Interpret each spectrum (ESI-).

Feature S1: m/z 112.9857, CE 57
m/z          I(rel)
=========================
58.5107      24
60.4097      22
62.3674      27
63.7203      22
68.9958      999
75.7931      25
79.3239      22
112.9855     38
Tentatively Trifluoroacetic acid, O=C(O)C(F)(F)F (C2HF3O2, [M-H]-). Likely class: Carboxylic acids and derivatives. A better scan would help confirm this. Elutes at 8.3 min.
Chance of each structure for C2HF3O2 [M-H]-: Trifluoroacetic acid, O=C(O)C(F)(F)F (0.59); 2,2-difluoro-2-hydroxyacetyl fluoride, O=C(F)C(O)(F)F (0.06); 3,3,4-trifluorodioxetane, FC1OOC1(F)F (0.04); not listed (0.31)
Fragment ions: m/z 68.9958 CF3-; m/z 112.9855 C2F3O2- precursor

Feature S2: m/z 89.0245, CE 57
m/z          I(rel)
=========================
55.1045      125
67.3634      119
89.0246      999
Best ion formula, uncertain: C3H5O3-. A better scan would help confirm this. Elutes at 8.3 min.

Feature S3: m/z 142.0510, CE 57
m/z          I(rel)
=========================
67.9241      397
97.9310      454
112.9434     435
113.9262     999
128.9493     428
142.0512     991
Best ion formula, uncertain: C6H8NO3-. Some main peaks are unassigned, so the spectrum may be mixed. Elutes at 8.4 min.

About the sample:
Species named by the depositors: Eggerthella lenta
Mass spectrometer: Thermo Q Exactive HF hybrid Orbitrap
Run details: chromatography: HILIC; ACQUITY UPLC BEH Amide (150 x 2.1mm,1.7um); arg group: R; time: 44; material: Bacterial culture supernatant; sample: R_c_TP3i_2; time point: TP3
Data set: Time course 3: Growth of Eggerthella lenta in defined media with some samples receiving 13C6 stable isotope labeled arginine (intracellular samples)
